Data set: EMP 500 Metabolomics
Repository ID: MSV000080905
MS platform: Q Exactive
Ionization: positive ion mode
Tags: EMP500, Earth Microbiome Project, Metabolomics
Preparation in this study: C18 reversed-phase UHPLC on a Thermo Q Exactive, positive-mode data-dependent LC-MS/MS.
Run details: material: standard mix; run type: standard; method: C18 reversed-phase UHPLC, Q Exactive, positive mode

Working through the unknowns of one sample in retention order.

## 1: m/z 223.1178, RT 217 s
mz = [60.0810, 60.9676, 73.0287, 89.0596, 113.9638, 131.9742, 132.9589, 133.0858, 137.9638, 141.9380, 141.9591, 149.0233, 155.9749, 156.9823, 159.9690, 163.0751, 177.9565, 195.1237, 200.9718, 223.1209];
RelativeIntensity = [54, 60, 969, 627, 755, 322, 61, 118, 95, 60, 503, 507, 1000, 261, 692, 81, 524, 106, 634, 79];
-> Composition C9H19O6+; not identified further. Some main peaks are unassigned, so the spectrum may be mixed.

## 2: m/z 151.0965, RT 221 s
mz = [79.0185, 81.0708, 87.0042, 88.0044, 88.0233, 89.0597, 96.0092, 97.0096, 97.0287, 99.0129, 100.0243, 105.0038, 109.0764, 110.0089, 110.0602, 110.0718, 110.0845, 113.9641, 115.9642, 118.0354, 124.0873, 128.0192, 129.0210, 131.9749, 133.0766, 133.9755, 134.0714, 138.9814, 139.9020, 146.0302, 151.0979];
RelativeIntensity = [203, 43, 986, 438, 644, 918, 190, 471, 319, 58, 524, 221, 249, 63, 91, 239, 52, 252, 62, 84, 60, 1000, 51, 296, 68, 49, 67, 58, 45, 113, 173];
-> Composition C6H15O4+; not identified further. Some main peaks are unassigned, so the spectrum may be mixed.

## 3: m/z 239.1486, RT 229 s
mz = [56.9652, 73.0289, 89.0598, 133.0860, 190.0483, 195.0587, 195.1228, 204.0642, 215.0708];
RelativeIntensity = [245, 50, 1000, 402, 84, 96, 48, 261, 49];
ion = ["", "C3H5O2+", "C4H9O2+", "C6H13O3+", "", "", "C8H19O5+", "", ""]
-> [M+H]+ of C10H22O6; best candidate, uncertain: pentaethylene glycol, OCCOCCOCCOCCOCCO. Likely class: Organooxygen compounds. (p = 0.55).
Candidates for C10H22O6 [M+H]+, with the chance of each: pentaethylene glycol, OCCOCCOCCOCCOCCO (0.55); other (0.45)

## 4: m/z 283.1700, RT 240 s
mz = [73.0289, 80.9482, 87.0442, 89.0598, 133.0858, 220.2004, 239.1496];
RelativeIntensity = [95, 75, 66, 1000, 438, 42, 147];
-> Small ions: 89.0598 C4H9O2+, 87.0442 C4H7O2+, 73.0289 C3H5O2+. Possible markers: 89.0598 (polyethylene glycol unit). Formula: undetermined. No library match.

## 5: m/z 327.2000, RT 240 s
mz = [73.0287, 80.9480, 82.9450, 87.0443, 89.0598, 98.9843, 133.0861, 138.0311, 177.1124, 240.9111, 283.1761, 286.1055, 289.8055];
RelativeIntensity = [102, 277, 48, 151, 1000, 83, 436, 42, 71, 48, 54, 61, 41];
ion = ["C3H5O2+", "", "", "C4H7O2+", "C4H9O2+ from *CCOCCO", "", "C6H13O3+ from *CCOCCOCCO", "", "C8H17O4+ from *CCOCCOCCOCCO", "", "C12H27O7+", "", ""]
-> Likely heptaethylene glycol, OCCOCCOCCOCCOCCOCCOCCO (C14H30O8, [M+H]+). Likely class: Organooxygen compounds. (p = 0.72).
Candidates for C14H30O8 [M+H]+, with the chance of each: heptaethylene glycol, OCCOCCOCCOCCOCCOCCOCCO (0.72); other (0.28)

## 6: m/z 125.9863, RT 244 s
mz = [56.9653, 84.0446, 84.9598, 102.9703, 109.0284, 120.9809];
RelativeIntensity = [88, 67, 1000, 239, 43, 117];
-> Reads as calcium adduct ion (CaC3H4NO2+). (p = 0.65)

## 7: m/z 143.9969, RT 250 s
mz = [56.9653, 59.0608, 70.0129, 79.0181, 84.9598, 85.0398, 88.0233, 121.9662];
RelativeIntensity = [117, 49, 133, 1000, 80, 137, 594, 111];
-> Small ions: 79.0181 C5H3O+. Formula: undetermined. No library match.

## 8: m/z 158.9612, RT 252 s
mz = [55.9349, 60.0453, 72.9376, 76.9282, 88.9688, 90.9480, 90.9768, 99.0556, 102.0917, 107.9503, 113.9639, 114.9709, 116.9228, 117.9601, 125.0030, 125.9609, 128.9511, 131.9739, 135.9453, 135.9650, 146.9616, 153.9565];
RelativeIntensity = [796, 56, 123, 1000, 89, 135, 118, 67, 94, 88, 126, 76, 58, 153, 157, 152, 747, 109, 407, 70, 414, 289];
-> Likely inorganic or metal-containing ion. (p = 0.80)
